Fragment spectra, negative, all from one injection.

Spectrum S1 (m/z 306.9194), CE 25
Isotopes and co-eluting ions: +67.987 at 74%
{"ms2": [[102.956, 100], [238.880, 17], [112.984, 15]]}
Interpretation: Likely salt cluster ion: C4H4O8ClNa4-. This scan alone may not settle the call. Confidence 0.95. RT 1346 s.

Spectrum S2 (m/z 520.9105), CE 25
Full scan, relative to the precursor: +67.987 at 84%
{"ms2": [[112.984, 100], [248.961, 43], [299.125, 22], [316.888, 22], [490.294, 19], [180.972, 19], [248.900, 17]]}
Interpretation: Reads as inorganic or metal-containing ion. Confidence 0.80. RT 1347 s.

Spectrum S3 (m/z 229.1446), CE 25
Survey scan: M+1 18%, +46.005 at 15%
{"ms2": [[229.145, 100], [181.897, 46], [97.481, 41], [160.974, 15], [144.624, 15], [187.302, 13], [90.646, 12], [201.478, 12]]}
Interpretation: The ion is C12H21O4-. This scan alone may not settle the call. Some main peaks are unassigned, so the spectrum may be mixed. RT 1347 s.

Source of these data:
Sample origin: Homo sapiens
Mass spectrometer: Thermo Q Exactive Orbitrap
Sample metadata: blank injection
Sample metadata: method: negative ion mode; genotype: control shRNA (shNC); strain: RCC4; extract: methanol-chloroform lipid extraction; material: renal cancer cells; medium: DMEM with 10% fetal bovine serum
Dataset: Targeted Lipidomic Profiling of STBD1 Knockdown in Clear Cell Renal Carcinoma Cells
